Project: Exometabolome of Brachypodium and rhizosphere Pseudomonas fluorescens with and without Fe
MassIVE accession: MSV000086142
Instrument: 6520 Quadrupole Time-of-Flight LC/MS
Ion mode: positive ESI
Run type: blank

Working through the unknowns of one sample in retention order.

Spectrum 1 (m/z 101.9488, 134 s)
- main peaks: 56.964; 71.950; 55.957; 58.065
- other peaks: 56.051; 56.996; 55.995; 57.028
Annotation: Likely inorganic or metal-containing ion. Estimated probability 0.80.

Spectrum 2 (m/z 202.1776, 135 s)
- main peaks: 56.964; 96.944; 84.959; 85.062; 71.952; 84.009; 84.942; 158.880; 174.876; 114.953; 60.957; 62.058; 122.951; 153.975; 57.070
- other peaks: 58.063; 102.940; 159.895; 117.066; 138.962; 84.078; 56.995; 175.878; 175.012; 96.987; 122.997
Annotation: Ion formula probably C11H24NO2+. This scan alone may not settle the call. Some main peaks are unassigned, so the spectrum may be mixed.

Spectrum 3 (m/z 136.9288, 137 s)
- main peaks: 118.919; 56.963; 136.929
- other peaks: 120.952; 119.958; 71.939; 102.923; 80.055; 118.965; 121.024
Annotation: Likely inorganic or metal-containing ion. Estimated probability 0.80.

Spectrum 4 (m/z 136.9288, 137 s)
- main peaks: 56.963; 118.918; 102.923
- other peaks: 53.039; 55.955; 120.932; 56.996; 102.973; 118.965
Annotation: Likely inorganic or metal-containing ion. Estimated probability 0.80.

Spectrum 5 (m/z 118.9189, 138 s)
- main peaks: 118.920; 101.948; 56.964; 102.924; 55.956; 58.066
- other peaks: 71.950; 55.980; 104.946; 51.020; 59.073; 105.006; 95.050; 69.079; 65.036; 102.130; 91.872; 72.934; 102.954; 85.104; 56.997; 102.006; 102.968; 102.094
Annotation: Likely inorganic or metal-containing ion. This scan alone may not settle the call. Estimated probability 0.78.

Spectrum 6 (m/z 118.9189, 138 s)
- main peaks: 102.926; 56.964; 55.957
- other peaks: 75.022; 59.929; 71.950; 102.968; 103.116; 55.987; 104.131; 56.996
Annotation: Likely inorganic or metal-containing ion. Estimated probability 0.80.

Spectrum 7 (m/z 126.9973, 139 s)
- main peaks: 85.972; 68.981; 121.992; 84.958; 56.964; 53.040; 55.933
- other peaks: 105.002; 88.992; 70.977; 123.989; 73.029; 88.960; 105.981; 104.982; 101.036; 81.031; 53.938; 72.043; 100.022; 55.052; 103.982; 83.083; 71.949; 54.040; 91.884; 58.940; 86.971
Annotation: No annotation.

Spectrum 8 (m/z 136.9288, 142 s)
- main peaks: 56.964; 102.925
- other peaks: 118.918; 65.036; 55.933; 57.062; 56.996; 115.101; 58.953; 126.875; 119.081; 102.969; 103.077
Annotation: Likely inorganic or metal-containing ion. Estimated probability 0.80.

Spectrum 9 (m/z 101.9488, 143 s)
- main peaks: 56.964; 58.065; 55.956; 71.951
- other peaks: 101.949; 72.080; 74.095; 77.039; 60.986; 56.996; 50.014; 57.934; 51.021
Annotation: Reads as calcium adduct ion (CaNO3+). Estimated probability 0.53.

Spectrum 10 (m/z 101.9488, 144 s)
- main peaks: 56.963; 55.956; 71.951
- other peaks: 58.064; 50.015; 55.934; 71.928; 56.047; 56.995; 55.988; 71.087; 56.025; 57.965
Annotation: Likely inorganic or metal-containing ion. Estimated probability 0.80.

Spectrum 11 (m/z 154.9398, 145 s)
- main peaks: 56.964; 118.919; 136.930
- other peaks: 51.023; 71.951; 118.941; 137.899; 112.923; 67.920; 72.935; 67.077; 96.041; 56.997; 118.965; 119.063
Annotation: Precursor loses H2O to 136.930, 2 H2O to 118.919, H3PO4 to 56.964.

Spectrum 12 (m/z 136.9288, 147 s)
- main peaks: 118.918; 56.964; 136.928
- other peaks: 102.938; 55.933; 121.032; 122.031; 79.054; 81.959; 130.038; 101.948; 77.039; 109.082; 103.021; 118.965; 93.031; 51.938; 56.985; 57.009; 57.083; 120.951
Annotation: Likely inorganic or metal-containing ion. Estimated probability 0.80.

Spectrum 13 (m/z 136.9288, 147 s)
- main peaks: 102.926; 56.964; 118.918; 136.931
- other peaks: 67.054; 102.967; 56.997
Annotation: Likely inorganic or metal-containing ion. Estimated probability 0.80.

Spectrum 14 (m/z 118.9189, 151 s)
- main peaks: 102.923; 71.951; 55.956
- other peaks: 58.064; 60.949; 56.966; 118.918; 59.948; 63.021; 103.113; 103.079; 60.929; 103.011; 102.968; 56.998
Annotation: Likely inorganic or metal-containing ion. Estimated probability 0.80.

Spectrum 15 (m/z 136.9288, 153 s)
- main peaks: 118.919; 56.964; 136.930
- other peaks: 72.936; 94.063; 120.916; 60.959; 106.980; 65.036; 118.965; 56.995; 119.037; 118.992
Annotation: Likely inorganic or metal-containing ion. Estimated probability 0.80.

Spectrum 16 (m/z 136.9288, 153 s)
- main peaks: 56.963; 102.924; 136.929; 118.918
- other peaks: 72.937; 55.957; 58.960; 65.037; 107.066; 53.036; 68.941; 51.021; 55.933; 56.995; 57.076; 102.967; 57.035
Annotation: Likely inorganic or metal-containing ion. Estimated probability 0.80.

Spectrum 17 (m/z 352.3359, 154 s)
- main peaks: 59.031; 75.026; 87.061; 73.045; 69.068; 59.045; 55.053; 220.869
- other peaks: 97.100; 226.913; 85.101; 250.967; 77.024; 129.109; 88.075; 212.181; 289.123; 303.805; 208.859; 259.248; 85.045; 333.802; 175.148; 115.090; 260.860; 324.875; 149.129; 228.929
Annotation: Low-mass fragments fit 97.100 C7H13+, 88.075 C4H10NO+, 85.101 C6H13+, 55.053 C4H7+.

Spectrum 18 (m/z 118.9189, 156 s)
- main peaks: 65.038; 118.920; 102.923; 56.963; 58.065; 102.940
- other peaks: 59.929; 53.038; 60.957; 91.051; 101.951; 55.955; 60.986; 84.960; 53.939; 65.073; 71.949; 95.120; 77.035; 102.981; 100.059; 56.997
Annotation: Likely inorganic or metal-containing ion. This scan alone may not settle the call. Estimated probability 0.77.

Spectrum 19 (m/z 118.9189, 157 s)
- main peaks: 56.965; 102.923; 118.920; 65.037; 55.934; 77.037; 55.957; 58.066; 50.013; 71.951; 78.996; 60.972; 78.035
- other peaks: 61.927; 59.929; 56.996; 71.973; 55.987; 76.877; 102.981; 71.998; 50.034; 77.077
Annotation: Likely inorganic or metal-containing ion. This scan alone may not settle the call. Estimated probability 0.77.
